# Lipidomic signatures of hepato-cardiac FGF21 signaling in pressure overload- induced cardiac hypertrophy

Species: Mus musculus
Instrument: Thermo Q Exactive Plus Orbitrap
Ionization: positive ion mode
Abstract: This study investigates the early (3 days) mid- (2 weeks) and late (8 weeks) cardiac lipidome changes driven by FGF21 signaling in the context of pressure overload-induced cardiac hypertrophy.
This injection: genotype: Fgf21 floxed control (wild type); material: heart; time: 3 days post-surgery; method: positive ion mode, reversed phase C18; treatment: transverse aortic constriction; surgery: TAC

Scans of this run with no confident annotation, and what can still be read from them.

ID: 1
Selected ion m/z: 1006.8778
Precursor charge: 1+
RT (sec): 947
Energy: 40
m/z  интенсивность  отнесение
74.097  2
85.102  22  C6H13+
88.113  3
102.128  100
Best ion formula, uncertain: C65H116NO6+.

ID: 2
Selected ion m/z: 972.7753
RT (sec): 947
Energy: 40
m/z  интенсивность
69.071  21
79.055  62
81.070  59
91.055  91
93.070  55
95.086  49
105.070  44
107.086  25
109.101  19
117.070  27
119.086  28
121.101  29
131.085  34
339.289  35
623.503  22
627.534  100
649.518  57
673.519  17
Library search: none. No formula scored well. Fragments with one fitting formula: 131.085 C10H11+, 121.101 C9H13+, 119.086 C9H11+, 117.070 C9H9+, 109.101 C8H13+, 107.086 C8H11+, 105.070 C8H9+, 95.086 C7H11+, 93.070 C7H9+, 91.055 C7H7+, 81.070 C6H9+, 79.055 C6H7+, 69.071 C5H9+. Possible markers: 91.055 (benzyl or tropylium). The spectrum may be mixed.

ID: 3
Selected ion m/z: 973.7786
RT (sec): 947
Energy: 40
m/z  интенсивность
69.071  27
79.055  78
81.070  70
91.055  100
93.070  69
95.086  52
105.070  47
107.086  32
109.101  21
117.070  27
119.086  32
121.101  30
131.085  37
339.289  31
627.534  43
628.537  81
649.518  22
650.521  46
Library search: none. No formula scored well. Fragments with one fitting formula: 131.085 C10H11+, 121.101 C9H13+, 119.086 C9H11+, 117.070 C9H9+, 109.101 C8H13+, 107.086 C8H11+, 105.070 C8H9+, 95.086 C7H11+, 93.070 C7H9+, 91.055 C7H7+, 81.070 C6H9+, 79.055 C6H7+, 69.071 C5H9+. Possible markers: 91.055 (benzyl or tropylium). The spectrum may be mixed.

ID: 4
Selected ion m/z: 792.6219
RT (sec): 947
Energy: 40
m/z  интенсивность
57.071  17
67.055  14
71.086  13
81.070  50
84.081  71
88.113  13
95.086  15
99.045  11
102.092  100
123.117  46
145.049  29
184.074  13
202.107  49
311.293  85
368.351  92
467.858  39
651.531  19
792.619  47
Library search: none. No formula scored well. Fragments with one fitting formula: 123.117 C9H15+, 99.045 C5H7O2+, 95.086 C7H11+, 88.113 C5H14N+, 84.081 C5H10N+, 81.070 C6H9+, 71.086 C5H11+, 67.055 C5H7+, 57.071 C4H9+. Possible markers: 84.081 (lysine or pipecolate immonium).

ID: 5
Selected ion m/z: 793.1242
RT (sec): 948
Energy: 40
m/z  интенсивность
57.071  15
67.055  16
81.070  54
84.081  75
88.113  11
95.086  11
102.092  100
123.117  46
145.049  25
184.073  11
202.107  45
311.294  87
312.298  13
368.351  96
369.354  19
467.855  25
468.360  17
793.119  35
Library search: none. No formula scored well. Fragments with one fitting formula: 123.117 C9H15+, 95.086 C7H11+, 88.113 C5H14N+, 84.081 C5H10N+, 81.070 C6H9+, 67.055 C5H7+, 57.071 C4H9+. Possible markers: 84.081 (lysine or pipecolate immonium).

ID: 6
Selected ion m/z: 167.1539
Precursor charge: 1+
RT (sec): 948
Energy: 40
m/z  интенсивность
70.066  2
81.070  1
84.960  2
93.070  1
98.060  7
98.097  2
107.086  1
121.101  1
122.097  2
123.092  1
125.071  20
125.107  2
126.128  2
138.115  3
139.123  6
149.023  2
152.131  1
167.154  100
Best ion formula, uncertain: C10H19N2+.

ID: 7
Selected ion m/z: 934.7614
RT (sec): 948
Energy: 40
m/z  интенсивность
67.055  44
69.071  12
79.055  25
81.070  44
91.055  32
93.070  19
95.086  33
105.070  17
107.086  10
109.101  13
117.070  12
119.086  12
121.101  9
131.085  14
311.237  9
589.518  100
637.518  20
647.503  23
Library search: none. No formula scored well. Fragments with one fitting formula: 131.085 C10H11+, 121.101 C9H13+, 119.086 C9H11+, 117.070 C9H9+, 109.101 C8H13+, 107.086 C8H11+, 105.070 C8H9+, 95.086 C7H11+, 93.070 C7H9+, 91.055 C7H7+, 81.070 C6H9+, 79.055 C6H7+, 69.071 C5H9+, 67.055 C5H7+. Possible markers: 91.055 (benzyl or tropylium). The spectrum may be mixed.

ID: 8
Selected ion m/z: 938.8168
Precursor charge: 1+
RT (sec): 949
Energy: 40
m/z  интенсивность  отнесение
67.055  100  C5H7+
69.071  25  C5H9+
79.055  66  C6H7+
81.071  95  C6H9+
82.074  18
88.113  37  C5H14N+
91.055  58  C7H7+
93.070  46  C7H9+
95.086  82  C7H11+
105.070  30  C8H9+
107.086  40  C8H11+
109.101  34  C8H13+
119.086  20  C9H11+
121.101  28  C9H13+
600.509  21
640.537  52
641.540  65  C39H72NNaO4+•
651.520  18
Best ion formula, uncertain: C58H109NNaO6+. This ion alone may not settle the call.

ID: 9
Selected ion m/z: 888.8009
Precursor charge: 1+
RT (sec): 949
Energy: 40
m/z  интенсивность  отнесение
98.425  81
102.128  95
158.405  78
176.084  86  C11H12O2+•
393.360  100
The ion is C56H106NO6+. Class: Glycerolipids.

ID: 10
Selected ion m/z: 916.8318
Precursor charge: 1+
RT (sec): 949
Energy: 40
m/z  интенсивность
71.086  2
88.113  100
Best ion formula, uncertain: C58H110NO6+.

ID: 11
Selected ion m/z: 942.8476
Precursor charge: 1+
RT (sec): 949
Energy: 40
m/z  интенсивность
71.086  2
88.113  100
Best ion formula, uncertain: C60H112NO6+.

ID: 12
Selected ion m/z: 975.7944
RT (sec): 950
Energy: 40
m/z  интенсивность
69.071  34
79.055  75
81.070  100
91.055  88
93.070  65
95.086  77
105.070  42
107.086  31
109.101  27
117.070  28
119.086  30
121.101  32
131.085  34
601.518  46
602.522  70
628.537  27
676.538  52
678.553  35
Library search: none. No formula scored well. Fragments with one fitting formula: 131.085 C10H11+, 121.101 C9H13+, 119.086 C9H11+, 117.070 C9H9+, 109.101 C8H13+, 107.086 C8H11+, 105.070 C8H9+, 95.086 C7H11+, 93.070 C7H9+, 91.055 C7H7+, 81.070 C6H9+, 79.055 C6H7+, 69.071 C5H9+. Possible markers: 91.055 (benzyl or tropylium). The spectrum may be mixed.

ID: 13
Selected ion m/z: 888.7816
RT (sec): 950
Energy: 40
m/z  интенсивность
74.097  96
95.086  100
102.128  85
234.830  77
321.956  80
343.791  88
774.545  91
Best ion formula, uncertain: C56H104NO6+. The selected precursor is its M+2 isotope peak. The spectrum may be mixed.

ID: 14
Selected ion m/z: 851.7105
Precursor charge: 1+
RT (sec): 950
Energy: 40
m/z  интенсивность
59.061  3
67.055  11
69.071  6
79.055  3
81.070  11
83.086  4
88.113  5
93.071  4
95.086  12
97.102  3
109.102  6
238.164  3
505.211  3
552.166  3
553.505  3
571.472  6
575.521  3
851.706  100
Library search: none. No formula scored well. Fragments with one fitting formula: 109.102 C8H13+, 97.102 C7H13+, 95.086 C7H11+, 93.071 C7H9+, 88.113 C5H14N+, 83.086 C6H11+, 81.070 C6H9+, 79.055 C6H7+, 69.071 C5H9+, 67.055 C5H7+, 59.061 C2H7N2+.

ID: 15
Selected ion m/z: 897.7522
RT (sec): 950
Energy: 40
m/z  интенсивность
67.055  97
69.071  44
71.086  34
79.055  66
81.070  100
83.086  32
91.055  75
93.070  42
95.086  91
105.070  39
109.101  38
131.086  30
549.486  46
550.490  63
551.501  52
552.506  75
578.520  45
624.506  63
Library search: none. No formula scored well. Fragments with one fitting formula: 131.086 C10H11+, 109.101 C8H13+, 105.070 C8H9+, 95.086 C7H11+, 93.070 C7H9+, 91.055 C7H7+, 83.086 C6H11+, 81.070 C6H9+, 79.055 C6H7+, 71.086 C5H11+, 69.071 C5H9+, 67.055 C5H7+. Possible markers: 91.055 (benzyl or tropylium). The spectrum may be mixed.

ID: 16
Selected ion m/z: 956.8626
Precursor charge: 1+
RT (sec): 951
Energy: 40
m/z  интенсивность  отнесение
74.097  18
75.100  2
85.102  17  C6H13+
102.128  100
Best ion formula, uncertain: C61H114NO6+.

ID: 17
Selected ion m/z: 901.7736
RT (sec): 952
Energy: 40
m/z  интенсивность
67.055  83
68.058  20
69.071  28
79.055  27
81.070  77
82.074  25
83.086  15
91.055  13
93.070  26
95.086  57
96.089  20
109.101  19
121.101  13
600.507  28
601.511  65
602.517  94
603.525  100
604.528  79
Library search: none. No formula scored well. Fragments with one fitting formula: 121.101 C9H13+, 109.101 C8H13+, 95.086 C7H11+, 93.070 C7H9+, 91.055 C7H7+, 83.086 C6H11+, 81.070 C6H9+, 79.055 C6H7+, 69.071 C5H9+, 67.055 C5H7+. The spectrum may be mixed.

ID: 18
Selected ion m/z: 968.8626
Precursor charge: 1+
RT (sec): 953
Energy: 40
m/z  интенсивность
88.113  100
Best ion formula, uncertain: C62H114NO6+. Class: Glycerolipids.

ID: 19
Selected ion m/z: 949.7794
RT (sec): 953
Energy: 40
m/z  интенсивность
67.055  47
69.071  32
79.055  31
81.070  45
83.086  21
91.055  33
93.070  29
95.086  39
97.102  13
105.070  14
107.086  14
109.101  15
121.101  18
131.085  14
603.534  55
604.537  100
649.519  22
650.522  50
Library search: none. No formula scored well. Fragments with one fitting formula: 131.085 C10H11+, 121.101 C9H13+, 109.101 C8H13+, 107.086 C8H11+, 105.070 C8H9+, 97.102 C7H13+, 95.086 C7H11+, 93.070 C7H9+, 91.055 C7H7+, 83.086 C6H11+, 81.070 C6H9+, 79.055 C6H7+, 69.071 C5H9+, 67.055 C5H7+. Possible markers: 91.055 (benzyl or tropylium). The spectrum may be mixed.

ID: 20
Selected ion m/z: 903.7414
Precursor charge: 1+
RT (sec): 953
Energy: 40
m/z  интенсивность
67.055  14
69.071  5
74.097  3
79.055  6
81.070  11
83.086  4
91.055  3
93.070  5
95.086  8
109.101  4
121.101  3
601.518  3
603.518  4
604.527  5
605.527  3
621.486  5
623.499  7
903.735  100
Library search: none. No formula scored well. Fragments with one fitting formula: 121.101 C9H13+, 109.101 C8H13+, 95.086 C7H11+, 93.070 C7H9+, 91.055 C7H7+, 83.086 C6H11+, 81.070 C6H9+, 79.055 C6H7+, 74.097 C4H12N+, 69.071 C5H9+, 67.055 C5H7+. Possible markers: 91.055 (benzyl or tropylium).

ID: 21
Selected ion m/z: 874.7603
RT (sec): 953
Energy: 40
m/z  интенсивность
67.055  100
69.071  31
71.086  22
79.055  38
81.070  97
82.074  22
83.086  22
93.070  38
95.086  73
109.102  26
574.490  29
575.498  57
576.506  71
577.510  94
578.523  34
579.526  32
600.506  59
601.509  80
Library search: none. No formula scored well. Fragments with one fitting formula: 109.102 C8H13+, 95.086 C7H11+, 93.070 C7H9+, 83.086 C6H11+, 81.070 C6H9+, 79.055 C6H7+, 71.086 C5H11+, 69.071 C5H9+, 67.055 C5H7+. The spectrum may be mixed.

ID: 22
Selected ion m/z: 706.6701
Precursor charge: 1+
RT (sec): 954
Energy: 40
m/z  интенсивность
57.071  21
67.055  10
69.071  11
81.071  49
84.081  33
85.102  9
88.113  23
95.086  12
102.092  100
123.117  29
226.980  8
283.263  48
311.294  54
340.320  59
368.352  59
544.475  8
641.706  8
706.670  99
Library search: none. No formula scored well. Fragments with one fitting formula: 123.117 C9H15+, 95.086 C7H11+, 88.113 C5H14N+, 85.102 C6H13+, 84.081 C5H10N+, 81.071 C6H9+, 69.071 C5H9+, 67.055 C5H7+, 57.071 C4H9+. Possible markers: 84.081 (lysine or pipecolate immonium).

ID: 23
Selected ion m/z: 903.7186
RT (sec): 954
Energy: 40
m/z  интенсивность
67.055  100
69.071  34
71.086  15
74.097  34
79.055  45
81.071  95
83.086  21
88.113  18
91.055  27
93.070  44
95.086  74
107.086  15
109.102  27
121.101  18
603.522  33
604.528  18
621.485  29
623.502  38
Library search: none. No formula scored well. Fragments with one fitting formula: 121.101 C9H13+, 109.102 C8H13+, 107.086 C8H11+, 95.086 C7H11+, 93.070 C7H9+, 91.055 C7H7+, 88.113 C5H14N+, 83.086 C6H11+, 81.071 C6H9+, 79.055 C6H7+, 74.097 C4H12N+, 71.086 C5H11+, 69.071 C5H9+, 67.055 C5H7+. Possible markers: 91.055 (benzyl or tropylium). The spectrum may be mixed.

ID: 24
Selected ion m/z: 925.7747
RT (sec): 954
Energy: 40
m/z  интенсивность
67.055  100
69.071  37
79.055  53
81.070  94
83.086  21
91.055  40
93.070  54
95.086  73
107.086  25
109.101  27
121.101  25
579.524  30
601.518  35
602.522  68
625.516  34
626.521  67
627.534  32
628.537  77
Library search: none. No formula scored well. Fragments with one fitting formula: 121.101 C9H13+, 109.101 C8H13+, 107.086 C8H11+, 95.086 C7H11+, 93.070 C7H9+, 91.055 C7H7+, 83.086 C6H11+, 81.070 C6H9+, 79.055 C6H7+, 69.071 C5H9+, 67.055 C5H7+. Possible markers: 91.055 (benzyl or tropylium). The spectrum may be mixed.

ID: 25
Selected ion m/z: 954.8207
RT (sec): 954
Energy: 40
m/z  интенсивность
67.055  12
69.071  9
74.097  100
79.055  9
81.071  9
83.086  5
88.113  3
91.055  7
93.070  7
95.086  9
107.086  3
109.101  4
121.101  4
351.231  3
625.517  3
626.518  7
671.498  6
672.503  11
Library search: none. No formula scored well. Fragments with one fitting formula: 95.086 C7H11+, 93.070 C7H9+, 91.055 C7H7+, 83.086 C6H11+, 81.071 C6H9+, 79.055 C6H7+, 74.097 C4H12N+, 69.071 C5H9+, 67.055 C5H7+. The spectrum may be mixed.
